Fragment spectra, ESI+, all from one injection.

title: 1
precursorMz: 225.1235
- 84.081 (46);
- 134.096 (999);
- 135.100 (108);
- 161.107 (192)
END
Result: Best ion formula, uncertain: C11H17N2O3+. tR 75 s.
Fragment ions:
  84.081: C5H10N+ loss of C6H7NO3
  134.096: C9H12N+ loss of C2H5NO3
  161.107: C10H13N2+ loss of CH2O2 + H2O

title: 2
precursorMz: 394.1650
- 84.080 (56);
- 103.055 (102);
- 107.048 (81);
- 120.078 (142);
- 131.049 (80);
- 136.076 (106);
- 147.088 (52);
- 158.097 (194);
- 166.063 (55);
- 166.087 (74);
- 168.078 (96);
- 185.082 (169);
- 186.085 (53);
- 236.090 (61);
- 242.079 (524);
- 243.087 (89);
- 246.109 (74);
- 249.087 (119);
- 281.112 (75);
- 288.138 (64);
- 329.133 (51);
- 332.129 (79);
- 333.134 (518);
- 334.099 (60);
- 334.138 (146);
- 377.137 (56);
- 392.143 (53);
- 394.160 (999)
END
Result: Mass differences fit NH3 to 377.137. Low-mass fragments fit 158.097 C11H12N+, 103.055 C8H7+, 84.080 C5H10N+. No confident formula. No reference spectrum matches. tR 219 s.

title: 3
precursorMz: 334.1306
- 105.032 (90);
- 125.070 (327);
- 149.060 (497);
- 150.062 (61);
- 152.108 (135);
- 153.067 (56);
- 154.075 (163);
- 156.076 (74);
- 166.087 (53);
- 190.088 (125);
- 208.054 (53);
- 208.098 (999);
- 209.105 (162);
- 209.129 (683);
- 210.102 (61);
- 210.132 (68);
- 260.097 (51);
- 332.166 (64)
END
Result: Formula candidates: C17H21ClN3O2+, score 0.35. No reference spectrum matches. tR 107 s.

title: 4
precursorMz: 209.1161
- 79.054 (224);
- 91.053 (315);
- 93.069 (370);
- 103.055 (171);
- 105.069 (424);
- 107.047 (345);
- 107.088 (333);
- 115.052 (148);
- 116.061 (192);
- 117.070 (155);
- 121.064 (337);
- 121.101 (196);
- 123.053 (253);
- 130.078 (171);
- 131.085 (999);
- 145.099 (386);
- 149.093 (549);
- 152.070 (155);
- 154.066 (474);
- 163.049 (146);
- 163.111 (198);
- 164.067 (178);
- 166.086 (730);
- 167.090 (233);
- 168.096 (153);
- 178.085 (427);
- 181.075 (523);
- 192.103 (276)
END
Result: The ion is C12H17O3+. This scan alone may not settle the call. tR 197 s.

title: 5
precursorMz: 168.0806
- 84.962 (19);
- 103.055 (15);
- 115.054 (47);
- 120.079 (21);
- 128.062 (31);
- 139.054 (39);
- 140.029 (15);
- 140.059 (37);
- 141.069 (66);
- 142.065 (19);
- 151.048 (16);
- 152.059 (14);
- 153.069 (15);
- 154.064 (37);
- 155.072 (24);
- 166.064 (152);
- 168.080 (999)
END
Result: The ion is C12H10N+. tR 113 s.

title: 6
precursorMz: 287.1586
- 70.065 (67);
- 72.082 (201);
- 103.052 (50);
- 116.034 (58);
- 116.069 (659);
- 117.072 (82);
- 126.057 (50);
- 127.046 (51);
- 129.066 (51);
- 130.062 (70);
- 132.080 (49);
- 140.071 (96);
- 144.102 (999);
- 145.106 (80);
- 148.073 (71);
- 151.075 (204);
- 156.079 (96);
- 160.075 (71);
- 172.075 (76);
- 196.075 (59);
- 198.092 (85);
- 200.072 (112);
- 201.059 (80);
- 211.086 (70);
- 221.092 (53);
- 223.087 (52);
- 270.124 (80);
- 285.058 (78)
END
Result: Best ion formula, uncertain: C13H23N2O5+. Class: Carboxylic acids and derivatives. tR 198 s.
Fragment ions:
  70.065: C4H8N+
  72.082: C4H10N+
  116.034: C4H6NO3+ loss of C9H17NO2
  116.069: C5H10NO2+ loss of C8H13NO3
  129.066: C5H9N2O2+ loss of C8H14O3
  132.080: C9H10N+ loss of C4H13NO5
  140.071: C7H10NO2+ loss of C6H13NO3
  144.102: C7H14NO2+ loss of C6H9NO3
  151.075: C9H11O2+ loss of C4H12N2O3
  156.079: C11H10N+ loss of C2H13NO5
  160.075: C10H10NO+ loss of C3H13NO4
  172.075: C11H10NO+ loss of C2H13NO4
  198.092: C13H12NO+ loss of H11NO4
  221.092: C11H13N2O3+ loss of C2H10O2

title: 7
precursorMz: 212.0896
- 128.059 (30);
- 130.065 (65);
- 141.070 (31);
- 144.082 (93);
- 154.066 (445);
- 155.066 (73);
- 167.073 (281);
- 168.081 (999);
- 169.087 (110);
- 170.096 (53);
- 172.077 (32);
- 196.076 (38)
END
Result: The ion is C8H15NNaO4+. Another ion of the same compound would help confirm this. Some main peaks are unassigned, so the spectrum may be mixed. tR 108 s.

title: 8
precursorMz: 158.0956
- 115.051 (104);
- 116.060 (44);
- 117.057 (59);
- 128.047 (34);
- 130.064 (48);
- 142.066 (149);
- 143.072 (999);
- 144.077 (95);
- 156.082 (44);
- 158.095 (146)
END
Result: C11H12N+; most likely C11H11N as [M+H]+. No structure assigned. tR 216 s.
Fragment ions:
  130.064: C9H8N+ loss of C2H4
  142.066: C10H8N+ loss of CH4
  158.095: C11H12N+ precursor

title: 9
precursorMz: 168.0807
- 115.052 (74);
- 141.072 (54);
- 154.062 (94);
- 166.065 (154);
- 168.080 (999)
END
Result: Best ion formula, uncertain: C12H10N+. May be an in-source fragment. tR 160 s.

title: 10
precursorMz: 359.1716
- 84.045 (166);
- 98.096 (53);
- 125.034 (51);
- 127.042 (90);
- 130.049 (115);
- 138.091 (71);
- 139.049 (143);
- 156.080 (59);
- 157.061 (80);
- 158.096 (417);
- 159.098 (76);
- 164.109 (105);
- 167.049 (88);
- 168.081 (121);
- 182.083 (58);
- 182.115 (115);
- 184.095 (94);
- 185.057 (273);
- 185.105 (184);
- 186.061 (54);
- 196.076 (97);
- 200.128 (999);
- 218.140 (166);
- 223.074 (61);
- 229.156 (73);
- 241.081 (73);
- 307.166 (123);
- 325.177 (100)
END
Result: C18H23N4O4+; most likely C18H22N4O4 as [M+H]+. No structure assigned. Class: Carboxylic acids and derivatives. This scan alone may not settle the call. tR 84 s.
Possible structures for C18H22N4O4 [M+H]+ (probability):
  CC1NC(C(=O)NC(CCC(N)=O)C(=O)O)Cc2c1[nH]c1ccccc21 (in silico) 17%
  other 83%
Fragment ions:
  84.045: C4H6NO+
  98.096: C6H12N+
  125.034: C5H5N2O2+
  130.049: C5H8NO3+
  138.091: C8H12NO+
  139.049: C6H7N2O2+
  156.080: C11H10N+
  157.061: C6H9N2O3+
  158.096: C11H12N+
  167.049: C12H7O+ loss of C6H16N4O3
  168.081: C12H10N+ loss of C6H13N3O4
  182.115: C5H16N3O4+ loss of C13H7N
  185.057: C7H9N2O4+ loss of C11H14N2
  196.076: C13H10NO+ loss of C5H13N3O3
  200.128: C10H18NO3+ loss of C8H5N3O
  223.074: C15H11O2+ loss of C3H12N4O2

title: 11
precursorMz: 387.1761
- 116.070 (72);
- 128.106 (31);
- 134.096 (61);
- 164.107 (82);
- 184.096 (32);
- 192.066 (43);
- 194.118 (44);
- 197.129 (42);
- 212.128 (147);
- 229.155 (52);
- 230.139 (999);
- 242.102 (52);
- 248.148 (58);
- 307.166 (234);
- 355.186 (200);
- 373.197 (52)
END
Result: Low-mass fragments fit 116.070 C5H10NO2+. Formula candidates: C17H27N2O8+, score 0.12. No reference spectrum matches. tR 74 s.

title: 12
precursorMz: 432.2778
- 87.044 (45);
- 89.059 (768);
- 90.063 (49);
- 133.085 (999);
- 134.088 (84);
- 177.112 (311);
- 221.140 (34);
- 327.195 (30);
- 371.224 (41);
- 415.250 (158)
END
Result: Likely Nonaethylene glycol, OCCOCCOCCOCCOCCOCCOCCOCCOCCO (C18H38O10, [M+NH4]+). Class: Organooxygen compounds. tR 209 s.
Possible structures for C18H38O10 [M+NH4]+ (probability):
  Nonaethylene glycol, OCCOCCOCCOCCOCCOCCOCCOCCOCCO 86%
  other 14%
Fragment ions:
  87.044: C4H7O2+
  89.059: C4H9O2+ from *CCOCCO
  133.085: C6H13O3+ from *CCOCCOCCO
  177.112: C8H17O4+ from *CCOCCOCCOCCO
  415.250: C18H39O10+ loss of NH3

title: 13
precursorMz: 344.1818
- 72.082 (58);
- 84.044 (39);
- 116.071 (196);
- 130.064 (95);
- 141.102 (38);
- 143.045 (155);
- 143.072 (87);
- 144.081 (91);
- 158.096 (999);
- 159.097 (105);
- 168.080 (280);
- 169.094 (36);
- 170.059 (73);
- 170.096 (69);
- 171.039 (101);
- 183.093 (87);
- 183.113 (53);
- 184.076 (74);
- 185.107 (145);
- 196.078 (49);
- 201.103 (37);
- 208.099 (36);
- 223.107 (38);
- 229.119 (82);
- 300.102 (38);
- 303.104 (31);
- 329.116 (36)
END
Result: Best ion formula, uncertain: C15H26N3O6+. Another ion of the same compound would help confirm this. tR 81 s.
Fragment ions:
  72.082: C4H10N+
  116.071: C5H10NO2+
  130.064: C9H8N+
  143.045: C5H7N2O3+
  144.081: C10H10N+
  158.096: C11H12N+ loss of C4H14N2O6
  168.080: C12H10N+ loss of C3H16N2O6
  170.059: C11H8NO+ loss of C4H18N2O5
  170.096: C12H12N+ loss of C3H14N2O6
  171.039: C6H7N2O4+ loss of C9H19NO2
  183.093: C12H11N2+ loss of C3H15NO6
  183.113: C9H15N2O2+ loss of C6H11NO4
  184.076: C12H10NO+ loss of C3H16N2O5
  185.107: C12H13N2+ loss of C3H13NO6
  229.119: C10H17N2O4+ loss of C5H9NO2

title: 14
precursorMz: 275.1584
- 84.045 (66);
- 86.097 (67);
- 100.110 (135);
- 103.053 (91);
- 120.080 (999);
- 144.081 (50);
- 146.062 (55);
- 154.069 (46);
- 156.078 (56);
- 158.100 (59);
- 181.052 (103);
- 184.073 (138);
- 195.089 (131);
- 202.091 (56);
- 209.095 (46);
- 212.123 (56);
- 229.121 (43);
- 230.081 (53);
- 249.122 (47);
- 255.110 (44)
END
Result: C12H23N2O5+; most likely C12H22N2O5 as [M+H]+. No structure assigned. Class: Carboxylic acids and derivatives. This scan alone may not settle the call. tR 192 s.
Fragment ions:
  84.045: C4H6NO+ loss of C8H17NO4
  86.097: C5H12N+ loss of C7H11NO5
  103.053: C8H7+ loss of C4H16N2O5
  120.080: C8H10N+ loss of C4H13NO5
  144.081: C10H10N+ loss of C2H13NO5
  154.069: C4H12NO5+ loss of C8H11N

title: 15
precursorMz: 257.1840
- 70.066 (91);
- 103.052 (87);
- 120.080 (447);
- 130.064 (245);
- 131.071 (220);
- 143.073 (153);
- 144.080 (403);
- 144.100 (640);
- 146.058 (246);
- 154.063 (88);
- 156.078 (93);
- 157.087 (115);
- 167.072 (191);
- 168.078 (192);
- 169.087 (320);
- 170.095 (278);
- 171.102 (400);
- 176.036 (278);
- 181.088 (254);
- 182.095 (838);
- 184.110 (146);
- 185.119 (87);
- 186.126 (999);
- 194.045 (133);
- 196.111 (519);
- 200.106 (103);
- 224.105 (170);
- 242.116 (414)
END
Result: No confident formula. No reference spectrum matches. tR 218 s.

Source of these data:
Source given for the study: food metagenome
MS platform: maXis
This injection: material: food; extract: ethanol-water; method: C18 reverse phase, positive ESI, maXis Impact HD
Study: GFOP - Food - Plate1-26;28
Keywords: Food, Global FoodOmics, GFOP, Beverage
